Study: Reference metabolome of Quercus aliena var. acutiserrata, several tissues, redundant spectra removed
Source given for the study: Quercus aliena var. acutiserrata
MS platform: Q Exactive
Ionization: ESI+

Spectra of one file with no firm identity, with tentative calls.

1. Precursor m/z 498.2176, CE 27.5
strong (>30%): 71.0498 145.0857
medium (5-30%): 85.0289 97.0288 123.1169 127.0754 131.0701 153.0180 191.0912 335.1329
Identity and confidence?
C20H36NO13+; most likely C20H32O13 as [M+NH4]+. No structure assigned.
Peaks: 335.1329 = C14H23O9+; 191.0912 = C8H15O5+; 153.0180 = C7H5O4+; 145.0857 = C7H13O3+; 131.0701 = C6H11O3+; 127.0754 = C7H11O2+; 123.1169 = C9H15+; 97.0288 = C5H5O2+; 85.0289 = C4H5O2+; 71.0498 = C4H7O+

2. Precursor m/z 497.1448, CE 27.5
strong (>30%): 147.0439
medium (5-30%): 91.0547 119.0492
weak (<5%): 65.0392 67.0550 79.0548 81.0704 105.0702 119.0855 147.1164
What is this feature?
Best ion formula, uncertain: C26H25O10+.
Peaks: 147.0439 = C9H7O2+; 119.0492 = C8H7O+; 91.0547 = C7H7+

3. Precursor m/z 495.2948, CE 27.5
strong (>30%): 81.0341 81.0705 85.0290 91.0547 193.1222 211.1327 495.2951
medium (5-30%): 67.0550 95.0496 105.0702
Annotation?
Best ion formula, uncertain: C27H43O8+.
Peaks: 495.2951 = precursor; 211.1327 = C12H19O3+; 193.1222 = C12H17O2+; 105.0702 = C8H9+; 95.0496 = C6H7O+; 91.0547 = C7H7+; 85.0290 = C4H5O2+; 81.0705 = C6H9+; 81.0341 = C5H5O+; 67.0550 = C5H7+

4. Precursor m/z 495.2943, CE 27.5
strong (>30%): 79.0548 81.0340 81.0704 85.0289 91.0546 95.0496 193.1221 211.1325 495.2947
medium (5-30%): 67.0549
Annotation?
Best ion formula, uncertain: C27H43O8+.
Peaks: 495.2947 = precursor; 211.1325 = C12H19O3+; 193.1221 = C12H17O2+; 95.0496 = C6H7O+; 91.0546 = C7H7+; 85.0289 = C4H5O2+; 81.0704 = C6H9+; 81.0340 = C5H5O+; 79.0548 = C6H7+; 67.0549 = C5H7+

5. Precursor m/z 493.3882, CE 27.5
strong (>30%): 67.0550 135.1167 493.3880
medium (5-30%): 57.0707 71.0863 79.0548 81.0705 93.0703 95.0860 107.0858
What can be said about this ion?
Best ion formula, uncertain: C30H53O5+.
Peaks: 493.3880 = precursor; 135.1167 = C10H15+; 107.0858 = C8H11+; 95.0860 = C7H11+; 93.0703 = C7H9+; 81.0705 = C6H9+; 79.0548 = C6H7+; 71.0863 = C5H11+; 67.0550 = C5H7+; 57.0707 = C4H9+

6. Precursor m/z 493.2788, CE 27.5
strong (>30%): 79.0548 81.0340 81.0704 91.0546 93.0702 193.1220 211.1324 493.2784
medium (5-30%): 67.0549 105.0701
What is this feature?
Best ion formula, uncertain: C27H41O8+.
Peaks: 493.2784 = precursor; 211.1324 = C12H19O3+; 193.1220 = C12H17O2+; 105.0701 = C8H9+; 93.0702 = C7H9+; 91.0546 = C7H7+; 81.0704 = C6H9+; 81.0340 = C5H5O+; 79.0548 = C6H7+; 67.0549 = C5H7+

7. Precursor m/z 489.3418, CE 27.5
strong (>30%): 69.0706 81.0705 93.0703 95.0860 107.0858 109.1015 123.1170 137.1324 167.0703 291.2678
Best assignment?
C26H49O8+; most likely C26H48O8 as [M+H]+. No structure assigned.
Peaks: 291.2678 = C20H35O+; 167.0703 = C9H11O3+; 137.1324 = C10H17+; 123.1170 = C9H15+; 109.1015 = C8H13+; 107.0858 = C8H11+; 95.0860 = C7H11+; 93.0703 = C7H9+; 81.0705 = C6H9+; 69.0706 = C5H9+

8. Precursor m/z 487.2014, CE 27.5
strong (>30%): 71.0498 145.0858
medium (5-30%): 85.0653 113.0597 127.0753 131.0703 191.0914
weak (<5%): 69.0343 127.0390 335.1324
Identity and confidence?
C19H35O14+; most likely C19H34O14 as [M+H]+. No structure assigned.
Peaks: 191.0914 = C8H15O5+; 145.0858 = C7H13O3+; 131.0703 = C6H11O3+; 127.0753 = C7H11O2+; 127.0390 = C6H7O3+; 113.0597 = C6H9O2+; 85.0653 = C5H9O+; 71.0498 = C4H7O+; 69.0343 = C4H5O+

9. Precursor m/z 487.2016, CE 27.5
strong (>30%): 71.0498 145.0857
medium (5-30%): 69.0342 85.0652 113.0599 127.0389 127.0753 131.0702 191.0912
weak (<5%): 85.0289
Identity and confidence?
C19H35O14+; most likely C19H34O14 as [M+H]+. No structure assigned.
Peaks: 191.0912 = C8H15O5+; 145.0857 = C7H13O3+; 131.0702 = C6H11O3+; 127.0753 = C7H11O2+; 127.0389 = C6H7O3+; 113.0599 = C6H9O2+; 85.0652 = C5H9O+; 85.0289 = C4H5O2+; 71.0498 = C4H7O+; 69.0342 = C4H5O+

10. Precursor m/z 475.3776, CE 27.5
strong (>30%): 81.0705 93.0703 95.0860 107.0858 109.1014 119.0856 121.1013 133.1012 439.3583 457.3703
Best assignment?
The ion is C30H51O4+.
Peaks: 439.3583 = C30H47O2+ loss of 2 H2O; 133.1012 = C10H13+; 121.1013 = C9H13+; 119.0856 = C9H11+; 109.1014 = C8H13+; 107.0858 = C8H11+; 95.0860 = C7H11+; 93.0703 = C7H9+; 81.0705 = C6H9+

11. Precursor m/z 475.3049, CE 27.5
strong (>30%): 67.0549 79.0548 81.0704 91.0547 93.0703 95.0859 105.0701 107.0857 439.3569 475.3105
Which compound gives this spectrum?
Tentative formulas, best first: C28H43O6+ (80% of fragment height). Assuming C28H43O6+: fragments: 107.0857 C8H11+, 105.0701 C8H9+, 95.0859 C7H11+, 93.0703 C7H9+, 91.0547 C7H7+, 81.0704 C6H9+, 79.0548 C6H7+, 67.0549 C5H7+. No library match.

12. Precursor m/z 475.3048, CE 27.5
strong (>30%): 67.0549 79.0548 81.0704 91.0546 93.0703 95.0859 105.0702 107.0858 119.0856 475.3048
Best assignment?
Best ion formula, uncertain: C28H43O6+.
Peaks: 475.3048 = precursor; 119.0856 = C9H11+; 107.0858 = C8H11+; 105.0702 = C8H9+; 95.0859 = C7H11+; 93.0703 = C7H9+; 91.0546 = C7H7+; 81.0704 = C6H9+; 79.0548 = C6H7+; 67.0549 = C5H7+

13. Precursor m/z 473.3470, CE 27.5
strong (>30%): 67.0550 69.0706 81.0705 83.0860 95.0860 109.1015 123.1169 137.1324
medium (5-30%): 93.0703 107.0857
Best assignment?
Tentative formulas, best first: C26H49O7+ (81% of fragment height). The first would be C26H48O7 as [M+H]+. Assuming C26H49O7+: main product ions: 137.1324 C10H17+, 123.1169 C9H15+, 109.1015 C8H13+, 107.0857 C8H11+, 95.0860 C7H11+, 93.0703 C7H9+, 83.0860 C6H11+, 81.0705 C6H9+, 69.0706 C5H9+, 67.0550 C5H7+. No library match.

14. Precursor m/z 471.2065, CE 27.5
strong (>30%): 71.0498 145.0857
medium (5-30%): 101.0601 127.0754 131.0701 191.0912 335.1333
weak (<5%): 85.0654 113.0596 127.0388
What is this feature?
C19H35O13+; most likely C19H34O13 as [M+H]+. No structure assigned.
Peaks: 335.1333 = C14H23O9+; 191.0912 = C8H15O5+; 145.0857 = C7H13O3+; 131.0701 = C6H11O3+; 127.0754 = C7H11O2+; 113.0596 = C6H9O2+; 101.0601 = C5H9O2+; 85.0654 = C5H9O+; 71.0498 = C4H7O+

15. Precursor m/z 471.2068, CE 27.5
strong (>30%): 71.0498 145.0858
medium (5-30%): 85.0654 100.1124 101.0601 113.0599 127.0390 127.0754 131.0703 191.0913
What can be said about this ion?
C19H35O13+; most likely C19H34O13 as [M+H]+. No structure assigned.
Peaks: 191.0913 = C8H15O5+; 145.0858 = C7H13O3+; 131.0703 = C6H11O3+; 127.0754 = C7H11O2+; 127.0390 = C6H7O3+; 113.0599 = C6H9O2+; 101.0601 = C5H9O2+; 85.0654 = C5H9O+; 71.0498 = C4H7O+

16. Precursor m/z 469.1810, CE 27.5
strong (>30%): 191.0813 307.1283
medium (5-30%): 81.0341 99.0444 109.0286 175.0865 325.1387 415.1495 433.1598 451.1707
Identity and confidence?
Best ion formula, uncertain: C21H29N2O10+.
Peaks: 451.1707 = C21H27N2O9+ loss of H2O; 433.1598 = C21H25N2O8+ loss of 2 H2O; 415.1495 = C21H23N2O7+ loss of 3 H2O; 325.1387 = C15H21N2O6+; 307.1283 = C15H19N2O5+; 191.0813 = C10H11N2O2+; 175.0865 = C10H11N2O+; 109.0286 = C6H5O2+; 99.0444 = C5H7O2+; 81.0341 = C5H5O+

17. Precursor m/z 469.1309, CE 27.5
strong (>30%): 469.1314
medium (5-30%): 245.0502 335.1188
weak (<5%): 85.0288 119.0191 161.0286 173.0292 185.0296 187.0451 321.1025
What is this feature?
By mass alone: 85.0288 C4H5O2+. No confident formula. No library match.

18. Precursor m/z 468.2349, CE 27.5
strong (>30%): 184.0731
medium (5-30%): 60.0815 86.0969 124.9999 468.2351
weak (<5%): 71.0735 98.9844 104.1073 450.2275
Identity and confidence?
Tentatively the lipid LPC 12:2;O2 (C20H38NO9P, [M+H]+).
Peaks: 468.2351 = precursor; 184.0731 = C5H15NO4P+; 124.9999 = C2H6O4P+; 86.0969 = C5H12N+; 60.0815 = C3H10N+

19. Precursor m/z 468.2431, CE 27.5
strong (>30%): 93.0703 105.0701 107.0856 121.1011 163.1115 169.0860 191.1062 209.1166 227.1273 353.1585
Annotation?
Best ion formula, uncertain: C20H38NO11+. This spectrum alone may not be enough to confirm it.
Peaks: 227.1273 = C12H19O4+; 209.1166 = C12H17O3+; 191.1062 = C12H15O2+; 169.0860 = C9H13O3+; 163.1115 = C11H15O+; 121.1011 = C9H13+; 107.0856 = C8H11+; 105.0701 = C8H9+; 93.0703 = C7H9+

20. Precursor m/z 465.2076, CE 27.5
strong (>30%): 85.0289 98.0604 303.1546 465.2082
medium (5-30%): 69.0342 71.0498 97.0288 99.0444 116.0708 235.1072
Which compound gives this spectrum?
Tentatively COC1=C(NC(CCC(N)=O)COC2OC(CO)C(O)C(O)C2O)CC(O)(CO)CC1=O or a related isomer (C19H32N2O11, [M+H]+).
Peaks: 465.2082 = precursor; 303.1546 = C13H23N2O6+; 235.1072 = C12H15N2O3+; 116.0708 = C5H10NO2+; 99.0444 = C5H7O2+; 98.0604 = C5H8NO+; 97.0288 = C5H5O2+; 85.0289 = C4H5O2+; 71.0498 = C4H7O+; 69.0342 = C4H5O+
Candidates for C19H32N2O11 [M+H]+, with the chance of each: COC1=C(NC(CCC(N)=O)COC2OC(CO)C(O)C(O)C2O)CC(O)(CO)CC1=O (0.26); COC1=C(NC(CCC(N)=O)COC2C(CO)OC(O)C(O)C2O)CC(O)(CO)CC1=O (0.13); something else (0.61)

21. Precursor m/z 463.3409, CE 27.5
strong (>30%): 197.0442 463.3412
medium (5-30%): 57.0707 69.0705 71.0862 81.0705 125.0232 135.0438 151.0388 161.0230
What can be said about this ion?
Best ion formula, uncertain: C28H47O5+.
Peaks: 463.3412 = precursor; 197.0442 = C9H9O5+; 161.0230 = C9H5O3+; 151.0388 = C8H7O3+; 135.0438 = C8H7O2+; 125.0232 = C6H5O3+; 81.0705 = C6H9+; 71.0862 = C5H11+; 69.0705 = C5H9+; 57.0707 = C4H9+

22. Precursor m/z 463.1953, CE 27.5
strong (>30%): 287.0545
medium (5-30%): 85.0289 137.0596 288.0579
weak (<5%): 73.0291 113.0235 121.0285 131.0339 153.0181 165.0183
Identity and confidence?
Best ion formula, uncertain: C24H31O9+.
Peaks: 287.0545 = C15H11O6+; 153.0181 = C7H5O4+; 137.0596 = C8H9O2+; 85.0289 = C4H5O2+

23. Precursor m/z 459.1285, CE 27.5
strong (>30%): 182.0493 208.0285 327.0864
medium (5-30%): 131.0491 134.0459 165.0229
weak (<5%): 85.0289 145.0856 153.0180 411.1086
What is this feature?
[M+H]+ of C16H22N6O8S, probably CSc1nc(NC(=O)NC(C(=O)O)C(C)O)c2ncn(C3OC(CO)C(O)C3O)c2n1. Class: Purine nucleosides.
Peaks: 182.0493 = C6H8N5S+; 165.0229 = C6H5N4S+; 153.0180 = C7H5O4+; 134.0459 = C5H4N5+; 131.0491 = C9H7O+
Candidates for C16H22N6O8S [M+H]+, with the chance of each: CSc1nc(NC(=O)NC(C(=O)O)C(C)O)c2ncn(C3OC(CO)C(O)C3O)c2n1 (0.73); something else (0.27)

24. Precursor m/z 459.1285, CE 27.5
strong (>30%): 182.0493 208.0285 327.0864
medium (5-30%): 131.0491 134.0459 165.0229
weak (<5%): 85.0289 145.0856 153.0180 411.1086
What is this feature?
[M+H]+ of C16H22N6O8S, probably CSc1nc(NC(=O)NC(C(=O)O)C(C)O)c2ncn(C3OC(CO)C(O)C3O)c2n1. Class: Purine nucleosides.
Peaks: 182.0493 = C6H8N5S+; 165.0229 = C6H5N4S+; 153.0180 = C7H5O4+; 134.0459 = C5H4N5+; 131.0491 = C9H7O+
Candidates for C16H22N6O8S [M+H]+, with the chance of each: CSc1nc(NC(=O)NC(C(=O)O)C(C)O)c2ncn(C3OC(CO)C(O)C3O)c2n1 (0.73); something else (0.27)

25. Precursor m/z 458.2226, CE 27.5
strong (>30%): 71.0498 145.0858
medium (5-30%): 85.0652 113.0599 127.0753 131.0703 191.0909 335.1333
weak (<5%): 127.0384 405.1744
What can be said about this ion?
C18H36NO12+; most likely C18H32O12 as [M+NH4]+. No structure assigned. Class: Saccharolipids.
Peaks: 191.0909 = C8H15O5+; 145.0858 = C7H13O3+; 131.0703 = C6H11O3+; 127.0753 = C7H11O2+; 127.0384 = C6H7O3+; 113.0599 = C6H9O2+; 85.0652 = C5H9O+; 71.0498 = C4H7O+

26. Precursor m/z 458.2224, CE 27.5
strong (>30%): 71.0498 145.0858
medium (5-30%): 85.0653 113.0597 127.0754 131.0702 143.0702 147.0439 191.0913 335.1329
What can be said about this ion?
C18H36NO12+; most likely C18H32O12 as [M+NH4]+. No structure assigned. Class: Saccharolipids.
Peaks: 191.0913 = C8H15O5+; 147.0439 = C9H7O2+; 145.0858 = C7H13O3+; 143.0702 = C7H11O3+; 131.0702 = C6H11O3+; 127.0754 = C7H11O2+; 113.0597 = C6H9O2+; 85.0653 = C5H9O+; 71.0498 = C4H7O+

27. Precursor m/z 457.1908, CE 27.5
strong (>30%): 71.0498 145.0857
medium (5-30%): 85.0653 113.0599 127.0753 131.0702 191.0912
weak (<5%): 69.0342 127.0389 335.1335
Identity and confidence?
C18H33O13+; most likely C18H32O13 as [M+H]+. No structure assigned.
Peaks: 191.0912 = C8H15O5+; 145.0857 = C7H13O3+; 131.0702 = C6H11O3+; 127.0753 = C7H11O2+; 113.0599 = C6H9O2+; 85.0653 = C5H9O+; 71.0498 = C4H7O+; 69.0342 = C4H5O+

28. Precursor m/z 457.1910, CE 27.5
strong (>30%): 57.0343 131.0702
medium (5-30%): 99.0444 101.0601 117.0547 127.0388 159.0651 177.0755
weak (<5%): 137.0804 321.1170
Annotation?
C18H33O13+; most likely C18H32O13 as [M+H]+. No structure assigned.
Peaks: 177.0755 = C7H13O5+; 159.0651 = C7H11O4+; 131.0702 = C6H11O3+; 127.0388 = C6H7O3+; 117.0547 = C5H9O3+; 101.0601 = C5H9O2+; 99.0444 = C5H7O2+; 57.0343 = C3H5O+

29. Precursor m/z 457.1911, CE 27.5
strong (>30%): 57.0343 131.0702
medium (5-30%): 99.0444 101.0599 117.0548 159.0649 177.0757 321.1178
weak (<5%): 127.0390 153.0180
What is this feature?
C18H33O13+; most likely C18H32O13 as [M+H]+. No structure assigned.
Peaks: 321.1178 = C13H21O9+; 177.0757 = C7H13O5+; 159.0649 = C7H11O4+; 153.0180 = C7H5O4+; 131.0702 = C6H11O3+; 127.0390 = C6H7O3+; 117.0548 = C5H9O3+; 101.0599 = C5H9O2+; 99.0444 = C5H7O2+; 57.0343 = C3H5O+

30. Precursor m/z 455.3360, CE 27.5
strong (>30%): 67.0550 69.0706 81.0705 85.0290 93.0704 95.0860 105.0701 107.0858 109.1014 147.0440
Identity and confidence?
Best ion formula, uncertain: C26H47O6+.
Peaks: 147.0440 = C9H7O2+; 109.1014 = C8H13+; 107.0858 = C8H11+; 105.0701 = C8H9+; 95.0860 = C7H11+; 93.0704 = C7H9+; 85.0290 = C4H5O2+; 81.0705 = C6H9+; 69.0706 = C5H9+; 67.0550 = C5H7+

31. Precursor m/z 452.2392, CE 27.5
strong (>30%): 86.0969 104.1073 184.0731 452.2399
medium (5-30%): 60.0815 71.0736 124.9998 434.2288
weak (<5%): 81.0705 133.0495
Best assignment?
C20H39NO8P+; most likely C20H38NO8P as [M+H]+. No structure assigned. Class: Glycerophospholipids.
Peaks: 452.2399 = precursor; 184.0731 = C5H15NO4P+; 124.9998 = C2H6O4P+; 104.1073 = C5H14NO+; 86.0969 = C5H12N+; 81.0705 = C6H9+; 60.0815 = C3H10N+

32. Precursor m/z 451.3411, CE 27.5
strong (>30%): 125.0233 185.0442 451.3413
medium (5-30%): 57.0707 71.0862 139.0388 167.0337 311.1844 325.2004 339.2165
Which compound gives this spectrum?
Best ion formula, uncertain: C27H47O5+.
Peaks: 451.3413 = precursor; 339.2165 = C19H31O5+; 325.2004 = C18H29O5+; 185.0442 = C8H9O5+; 167.0337 = C8H7O4+; 139.0388 = C7H7O3+; 125.0233 = C6H5O3+; 71.0862 = C5H11+; 57.0707 = C4H9+

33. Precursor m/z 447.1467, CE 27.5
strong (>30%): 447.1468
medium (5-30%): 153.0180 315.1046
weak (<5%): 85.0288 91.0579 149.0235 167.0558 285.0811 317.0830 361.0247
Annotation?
C17H28NaO12+; most likely C17H28O12 as [M+Na]+. No structure assigned.
Peaks: 447.1468 = precursor; 315.1046 = C12H20NaO8+; 285.0811 = C9H17O10+; 167.0558 = C5H11O6+; 153.0180 = C7H5O4+; 149.0235 = C8H5O3+; 85.0288 = C4H5O2+

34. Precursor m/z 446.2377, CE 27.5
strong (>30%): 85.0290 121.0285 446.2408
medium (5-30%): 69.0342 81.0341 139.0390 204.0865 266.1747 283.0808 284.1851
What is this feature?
Best ion formula, uncertain: C21H36NO9+.
Peaks: 446.2408 = precursor; 284.1851 = C15H26NO4+; 266.1747 = C15H24NO3+; 204.0865 = C8H14NO5+; 139.0390 = C7H7O3+; 121.0285 = C7H5O2+; 85.0290 = C4H5O2+; 81.0341 = C5H5O+; 69.0342 = C4H5O+
